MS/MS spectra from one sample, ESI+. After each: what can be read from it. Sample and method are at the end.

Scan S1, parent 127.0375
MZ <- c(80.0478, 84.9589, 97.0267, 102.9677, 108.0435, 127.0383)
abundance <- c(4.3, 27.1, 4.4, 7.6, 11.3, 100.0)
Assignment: Likely inorganic or metal-containing ion. This scan alone may not settle the call. Elutes at 39 s.

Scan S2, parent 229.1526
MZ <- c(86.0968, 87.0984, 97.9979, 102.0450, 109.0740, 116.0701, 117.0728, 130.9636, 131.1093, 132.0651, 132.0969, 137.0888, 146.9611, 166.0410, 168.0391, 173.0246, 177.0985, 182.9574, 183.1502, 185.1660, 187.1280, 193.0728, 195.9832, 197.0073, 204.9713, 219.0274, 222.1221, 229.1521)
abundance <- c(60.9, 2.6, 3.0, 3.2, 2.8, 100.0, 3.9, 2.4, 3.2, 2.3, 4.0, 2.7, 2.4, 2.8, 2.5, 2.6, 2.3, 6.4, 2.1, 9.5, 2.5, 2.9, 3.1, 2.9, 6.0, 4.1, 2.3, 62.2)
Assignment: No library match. Formula: undetermined. Small ions: 116.0701 C5H10NO2+, 86.0968 C5H12N+. Elutes at 55 s.

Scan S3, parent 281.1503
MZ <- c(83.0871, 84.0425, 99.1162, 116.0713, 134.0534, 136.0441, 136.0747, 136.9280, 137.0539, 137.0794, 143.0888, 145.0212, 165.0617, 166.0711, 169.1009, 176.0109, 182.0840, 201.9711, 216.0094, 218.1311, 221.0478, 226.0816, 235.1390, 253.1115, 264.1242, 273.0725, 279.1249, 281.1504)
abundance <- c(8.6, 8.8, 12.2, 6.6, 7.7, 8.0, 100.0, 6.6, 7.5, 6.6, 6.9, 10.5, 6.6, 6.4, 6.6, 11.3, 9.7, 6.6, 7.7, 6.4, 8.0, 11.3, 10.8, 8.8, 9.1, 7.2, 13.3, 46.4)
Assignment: C14H21N2O4+; most likely C14H20N2O4 as [M+H]+. No structure assigned. Elutes at 40 s.
Annotated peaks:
- m/z 99.1162 C7H15+ (C7H6N2O4 lost)
- m/z 116.0713 C5H10NO2+ (C9H11NO2 lost)
- m/z 136.0747 C8H10NO+ (C6H11NO3 lost)
- m/z 137.0539 C3H9N2O4+ (C11H12 lost)
- m/z 169.1009 C13H13+ (CH8N2O4 lost)
- m/z 264.1242 C14H18NO4+ (NH3 lost)
- m/z 281.1504 precursor

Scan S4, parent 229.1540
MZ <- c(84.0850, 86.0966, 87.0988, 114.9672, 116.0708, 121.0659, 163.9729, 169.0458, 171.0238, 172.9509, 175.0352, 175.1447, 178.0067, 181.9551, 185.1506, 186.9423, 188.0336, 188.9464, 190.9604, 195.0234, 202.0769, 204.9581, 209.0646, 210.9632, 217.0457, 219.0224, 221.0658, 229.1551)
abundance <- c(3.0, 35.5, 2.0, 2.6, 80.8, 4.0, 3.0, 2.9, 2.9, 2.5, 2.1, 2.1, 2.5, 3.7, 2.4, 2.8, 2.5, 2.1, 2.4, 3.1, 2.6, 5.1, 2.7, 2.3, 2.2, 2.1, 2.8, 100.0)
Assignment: C11H21N2O3+; most likely C11H20N2O3 as [M+H]+. No structure assigned. This scan alone may not settle the call. Elutes at 52 s.
Annotated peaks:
- m/z 86.0966 C5H12N+ (C6H9NO3 lost)
- m/z 116.0708 C5H10NO2+ (C6H11NO lost)
- m/z 229.1551 precursor

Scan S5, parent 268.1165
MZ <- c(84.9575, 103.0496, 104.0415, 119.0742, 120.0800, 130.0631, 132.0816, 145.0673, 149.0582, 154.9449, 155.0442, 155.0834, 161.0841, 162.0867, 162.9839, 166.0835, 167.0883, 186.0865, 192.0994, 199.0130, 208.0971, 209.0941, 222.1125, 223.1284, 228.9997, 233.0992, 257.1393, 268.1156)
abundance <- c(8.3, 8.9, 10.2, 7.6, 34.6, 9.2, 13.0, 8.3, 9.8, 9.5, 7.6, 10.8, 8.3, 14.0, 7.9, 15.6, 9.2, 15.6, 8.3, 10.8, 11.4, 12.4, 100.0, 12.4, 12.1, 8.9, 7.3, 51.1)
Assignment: C13H18NO5+; most likely C13H17NO5 as [M+H]+. No structure assigned. This scan alone may not settle the call. Elutes at 35 s.
Annotated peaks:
- m/z 120.0800 C8H10N+ (C5H8O5 lost)
- m/z 132.0816 C9H10N+ (C4H8O5 lost)
- m/z 149.0582 C9H9O2+ (C4H9NO3 lost)
- m/z 208.0971 C11H14NO3+ (C2H4O2 lost)
- m/z 222.1125 C12H16NO3+ (CH2O2 lost)
- m/z 268.1156 precursor

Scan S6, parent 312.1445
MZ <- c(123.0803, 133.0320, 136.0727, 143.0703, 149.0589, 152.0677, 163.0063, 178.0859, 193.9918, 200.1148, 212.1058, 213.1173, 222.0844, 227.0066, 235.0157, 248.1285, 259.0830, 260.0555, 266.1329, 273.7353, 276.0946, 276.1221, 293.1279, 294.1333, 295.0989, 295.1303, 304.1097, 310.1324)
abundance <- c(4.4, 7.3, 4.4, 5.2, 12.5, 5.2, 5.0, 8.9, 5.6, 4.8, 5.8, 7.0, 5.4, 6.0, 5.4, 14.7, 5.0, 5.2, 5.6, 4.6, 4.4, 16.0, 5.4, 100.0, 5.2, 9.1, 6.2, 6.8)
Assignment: C15H22NO6+; most likely C15H21NO6 as [M+H]+. No structure assigned. Elutes at 54 s.
Annotated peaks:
- m/z 123.0803 C8H11O+ (C7H11NO5 lost)
- m/z 143.0703 C7H11O3+ (C8H11NO3 lost)
- m/z 149.0589 C9H9O2+ (C6H13NO4 lost)
- m/z 178.0859 C10H12NO2+ (C5H10O4 lost)
- m/z 212.1058 C14H14NO+ (CH8O5 lost)
- m/z 248.1285 C14H18NO3+ (CH2O2 + H2O lost)
- m/z 276.1221 C15H18NO4+ (2 H2O lost)
- m/z 294.1333 C15H20NO5+ (H2O lost)

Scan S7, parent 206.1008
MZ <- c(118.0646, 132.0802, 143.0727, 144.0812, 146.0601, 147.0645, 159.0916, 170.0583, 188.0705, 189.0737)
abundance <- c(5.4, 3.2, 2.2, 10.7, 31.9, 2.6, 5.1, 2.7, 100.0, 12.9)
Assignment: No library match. Formula: undetermined. Small ions: 144.0812 C10H10N+, 118.0646 C8H8N+. Elutes at 60 s.

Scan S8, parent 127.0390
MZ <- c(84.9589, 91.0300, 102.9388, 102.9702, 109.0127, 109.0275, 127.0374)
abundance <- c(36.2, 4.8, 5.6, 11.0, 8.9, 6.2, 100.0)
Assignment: Tentative composition C6H7O3+. Elutes at 44 s.

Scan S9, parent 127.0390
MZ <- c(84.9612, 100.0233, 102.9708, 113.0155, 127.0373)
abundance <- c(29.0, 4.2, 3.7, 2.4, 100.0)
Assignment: Tentative composition C6H7O3+. This scan alone may not settle the call. Elutes at 38 s.

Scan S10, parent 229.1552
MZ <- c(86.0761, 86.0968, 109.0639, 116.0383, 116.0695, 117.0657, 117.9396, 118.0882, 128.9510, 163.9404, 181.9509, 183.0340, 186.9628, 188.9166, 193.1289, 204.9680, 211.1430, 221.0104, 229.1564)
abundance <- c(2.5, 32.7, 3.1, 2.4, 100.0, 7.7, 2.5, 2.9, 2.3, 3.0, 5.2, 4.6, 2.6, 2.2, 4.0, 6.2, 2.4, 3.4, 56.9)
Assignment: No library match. Candidate ion formulas, none certain: C11H21N2O3+ (score 0.87, explains 47%). Top candidate: [M+H]+ of C11H20N2O3. If C11H21N2O3+: fragment formulas: 117.0657 C4H9N2O2+, 116.0695 C5H10NO2+, 86.0968 C5H12N+. Elutes at 60 s.

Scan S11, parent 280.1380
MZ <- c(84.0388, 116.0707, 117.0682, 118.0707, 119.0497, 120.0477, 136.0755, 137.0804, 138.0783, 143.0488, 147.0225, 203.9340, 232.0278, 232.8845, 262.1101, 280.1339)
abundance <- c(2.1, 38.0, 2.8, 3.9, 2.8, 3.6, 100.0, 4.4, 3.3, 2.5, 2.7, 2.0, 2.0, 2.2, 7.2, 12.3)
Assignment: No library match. Candidate ion formulas, none certain: C15H22NO2S+ (score 0.23, explains 54%); C11H22NO7+ (score 0.14, explains 57%). Small ions: 116.0707 C5H10NO2+. Elutes at 45 s.

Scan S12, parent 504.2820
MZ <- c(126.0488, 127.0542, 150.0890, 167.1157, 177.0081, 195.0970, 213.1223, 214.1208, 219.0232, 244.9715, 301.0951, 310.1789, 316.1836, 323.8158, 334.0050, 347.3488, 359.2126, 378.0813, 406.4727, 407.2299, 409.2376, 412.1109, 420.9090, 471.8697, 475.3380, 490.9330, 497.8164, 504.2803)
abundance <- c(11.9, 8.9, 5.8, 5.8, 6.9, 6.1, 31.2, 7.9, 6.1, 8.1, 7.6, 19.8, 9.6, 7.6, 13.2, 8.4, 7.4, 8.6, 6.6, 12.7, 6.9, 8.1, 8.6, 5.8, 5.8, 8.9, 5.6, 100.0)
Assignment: Tentative composition C25H38N5O6+. This scan alone may not settle the call. Elutes at 70 s.
Possible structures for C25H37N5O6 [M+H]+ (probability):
- O=C(O)C1CCCN1C(=O)C1CCCN1C(=O)C1CCCN1C(=O)C1CCCN1C(=O)C1CCCN1 0.12
- none of these 0.88
Annotated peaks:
- m/z 127.0542 C10H7+
- m/z 195.0970 C6H15N2O5+
- m/z 213.1223 C10H17N2O3+
- m/z 214.1208 C14H16NO+
- m/z 310.1789 C20H24NO2+ (C5H14N4O4 lost)
- m/z 316.1836 C14H26N3O5+ (C11H12N2O lost)
- m/z 359.2126 C24H27N2O+ (CH11N3O5 lost)
- m/z 504.2803 precursor

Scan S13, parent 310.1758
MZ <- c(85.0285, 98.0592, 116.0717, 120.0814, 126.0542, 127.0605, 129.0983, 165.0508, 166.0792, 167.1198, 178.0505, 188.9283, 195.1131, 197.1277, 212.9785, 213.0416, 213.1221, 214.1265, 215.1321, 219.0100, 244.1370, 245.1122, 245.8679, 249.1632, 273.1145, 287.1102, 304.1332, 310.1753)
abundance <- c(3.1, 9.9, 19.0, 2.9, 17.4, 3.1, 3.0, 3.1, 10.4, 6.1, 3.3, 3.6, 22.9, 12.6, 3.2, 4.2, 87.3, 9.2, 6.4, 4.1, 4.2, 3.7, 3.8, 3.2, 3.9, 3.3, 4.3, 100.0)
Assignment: C15H24N3O4+; most likely C15H23N3O4 as [M+H]+. No structure assigned. This scan alone may not settle the call. Elutes at 33 s.
Possible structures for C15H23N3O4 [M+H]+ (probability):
- Pro-Pro-Pro, O=C(O)C1CCCN1C(=O)C1CCCN1C(=O)C1CCCN1 0.16
- none of these 0.84
Annotated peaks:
- m/z 98.0592 C5H8NO+
- m/z 126.0542 C6H8NO2+ (C9H16N2O2 lost)
- m/z 195.1131 C10H15N2O2+ (C5H9NO2 lost)
- m/z 197.1277 C10H17N2O2+ (C5H7NO2 lost)
- m/z 213.1221 C10H17N2O3+ (C5H7NO lost)
- m/z 310.1753 precursor

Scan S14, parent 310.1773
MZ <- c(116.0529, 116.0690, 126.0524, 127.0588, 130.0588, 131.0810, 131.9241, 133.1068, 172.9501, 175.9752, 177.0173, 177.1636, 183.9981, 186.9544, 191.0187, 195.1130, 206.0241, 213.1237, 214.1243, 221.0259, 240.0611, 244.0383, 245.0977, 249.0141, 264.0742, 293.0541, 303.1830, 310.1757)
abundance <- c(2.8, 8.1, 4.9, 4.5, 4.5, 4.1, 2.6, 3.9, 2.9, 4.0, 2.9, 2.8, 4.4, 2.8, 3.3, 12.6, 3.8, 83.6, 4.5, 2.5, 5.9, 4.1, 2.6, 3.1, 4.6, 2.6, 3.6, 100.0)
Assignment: Tentative composition C15H24N3O4+. Elutes at 35 s.
Possible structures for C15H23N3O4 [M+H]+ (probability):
- Pro-Pro-Pro, O=C(O)C1CCCN1C(=O)C1CCCN1C(=O)C1CCCN1 0.39
- none of these 0.61
Annotated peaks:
- m/z 116.0690 C5H10NO2+ (C10H14N2O2 lost)
- m/z 131.0810 C5H11N2O2+ (C10H13NO2 lost)
- m/z 195.1130 C10H15N2O2+ (C5H9NO2 lost)
- m/z 213.1237 C10H17N2O3+ (C5H7NO lost)
- m/z 310.1757 precursor

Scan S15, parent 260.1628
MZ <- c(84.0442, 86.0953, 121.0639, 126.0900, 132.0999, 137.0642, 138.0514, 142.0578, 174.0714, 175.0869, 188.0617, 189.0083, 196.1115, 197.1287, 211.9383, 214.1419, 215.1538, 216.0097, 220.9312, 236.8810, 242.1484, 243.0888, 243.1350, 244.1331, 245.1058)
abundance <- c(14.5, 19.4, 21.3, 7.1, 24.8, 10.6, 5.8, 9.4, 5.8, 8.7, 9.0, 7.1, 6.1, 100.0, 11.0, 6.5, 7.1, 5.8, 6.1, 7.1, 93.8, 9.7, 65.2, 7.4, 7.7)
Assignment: Tentative composition C11H22N3O4+. Elutes at 40 s.
Possible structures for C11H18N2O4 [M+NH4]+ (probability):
- Pyroglutamylleucine, CC(C)CC(NC(=O)C1CCC(=O)N1)C(=O)O 0.22
- PyroglutamylIsoleucine, CCC(C)C(NC(=O)C1CCC(=O)N1)C(=O)O 0.07
- none of these 0.71
Annotated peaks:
- m/z 84.0442 C4H6NO+ (C7H16N2O3 lost)
- m/z 86.0953 C5H12N+ (C6H10N2O4 lost)
- m/z 121.0639 C8H9O+ (C3H13N3O3 lost)
- m/z 126.0900 C7H12NO+ (C4H10N2O3 lost)
- m/z 175.0869 C10H11N2O+ (CH11NO3 lost)
- m/z 197.1287 C10H17N2O2+ (CH5NO2 lost)
- m/z 242.1484 C11H20N3O3+ (H2O lost)
- m/z 243.1350 C11H19N2O4+ (NH3 lost)

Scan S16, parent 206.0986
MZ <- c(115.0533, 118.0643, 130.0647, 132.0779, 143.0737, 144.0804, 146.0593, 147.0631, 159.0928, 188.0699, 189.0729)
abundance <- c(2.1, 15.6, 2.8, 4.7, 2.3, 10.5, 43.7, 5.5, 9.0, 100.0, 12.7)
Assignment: Tentative composition C15H12N+. May be an in-source fragment. Much of the strong signal is not assigned to this ion. Elutes at 57 s.

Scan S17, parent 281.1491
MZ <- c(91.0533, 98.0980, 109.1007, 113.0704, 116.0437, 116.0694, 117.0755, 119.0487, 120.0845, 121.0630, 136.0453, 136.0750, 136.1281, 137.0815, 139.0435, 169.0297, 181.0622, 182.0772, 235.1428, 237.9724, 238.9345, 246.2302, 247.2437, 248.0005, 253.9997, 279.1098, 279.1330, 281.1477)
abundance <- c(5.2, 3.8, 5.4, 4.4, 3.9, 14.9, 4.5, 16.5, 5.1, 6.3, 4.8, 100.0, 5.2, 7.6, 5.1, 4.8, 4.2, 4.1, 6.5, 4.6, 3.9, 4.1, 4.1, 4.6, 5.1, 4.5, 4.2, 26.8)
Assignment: Tentatively Tyrosyl-Valine, CC(C)C(NC(=O)C(N)Cc1ccc(O)cc1)C(=O)O or a related isomer (C14H20N2O4, [M+H]+). Likely class: Carboxylic acids and derivatives. Elutes at 42 s.
Possible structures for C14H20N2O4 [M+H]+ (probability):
- Tyrosyl-Valine, CC(C)C(NC(=O)C(N)Cc1ccc(O)cc1)C(=O)O 0.44
- none of these 0.56
Annotated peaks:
- m/z 91.0533 C7H7+ (C7H14N2O4 lost)
- m/z 109.1007 C8H13+ (C6H8N2O4 lost)
- m/z 113.0704 C5H9N2O+ (C9H12O3 lost)
- m/z 116.0694 C5H10NO2+ (C9H11NO2 lost)
- m/z 119.0487 C8H7O+ (C6H14N2O3 lost)
- m/z 121.0630 C8H9O+ (C6H12N2O3 lost)
- m/z 136.0750 C8H10NO+ (C6H11NO3 lost)
- m/z 137.0815 C5H13O4+ (C9H8N2 lost)
- m/z 235.1428 C13H19N2O2+ (CH2O2 lost)
- m/z 281.1477 precursor

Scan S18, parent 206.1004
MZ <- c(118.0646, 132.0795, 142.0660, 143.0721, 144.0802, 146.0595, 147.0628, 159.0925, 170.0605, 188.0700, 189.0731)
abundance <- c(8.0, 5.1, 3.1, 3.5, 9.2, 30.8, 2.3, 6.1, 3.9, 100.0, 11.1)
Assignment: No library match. Formula: undetermined. Small ions: 144.0802 C10H10N+, 118.0646 C8H8N+. Elutes at 59 s.

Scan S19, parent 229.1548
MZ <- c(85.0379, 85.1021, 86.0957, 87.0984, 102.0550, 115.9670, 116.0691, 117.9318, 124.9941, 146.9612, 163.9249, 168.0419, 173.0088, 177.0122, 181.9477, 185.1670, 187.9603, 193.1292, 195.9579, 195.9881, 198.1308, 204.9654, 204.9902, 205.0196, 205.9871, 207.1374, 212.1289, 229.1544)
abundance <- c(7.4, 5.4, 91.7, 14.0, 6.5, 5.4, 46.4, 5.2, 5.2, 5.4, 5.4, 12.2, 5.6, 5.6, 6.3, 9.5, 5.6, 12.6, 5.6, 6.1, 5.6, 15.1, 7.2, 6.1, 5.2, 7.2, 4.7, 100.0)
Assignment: C11H21N2O3+; most likely C11H20N2O3 as [M+H]+. No structure assigned. Likely class: Carboxylic acids and derivatives. Elutes at 49 s.
Possible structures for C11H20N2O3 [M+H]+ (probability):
- Leucylproline, CC(C)CC(N)C(=O)N1CCCC1C(=O)O 0.10
- H-Ile-Pro-OH, CCC(C)C(N)C(=O)N1CCCC1C(=O)O 0.06
- none of these 0.84
Annotated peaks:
- m/z 85.1021 C6H13+ (C5H8N2O3 lost)
- m/z 86.0957 C5H12N+ (C6H9NO3 lost)
- m/z 102.0550 C4H8NO2+ (C7H13NO lost)
- m/z 116.0691 C5H10NO2+ (C6H11NO lost)
- m/z 212.1289 C11H18NO3+ (NH3 lost)
- m/z 229.1544 precursor

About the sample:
Sample origin: Homo sapiens
Instrument: impact
Clinical group: healthy
Extract: ethanol-water (9:1)
Time: day 12
Material: feces
Method: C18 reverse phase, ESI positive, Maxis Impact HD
Study: Malawi Legume Study
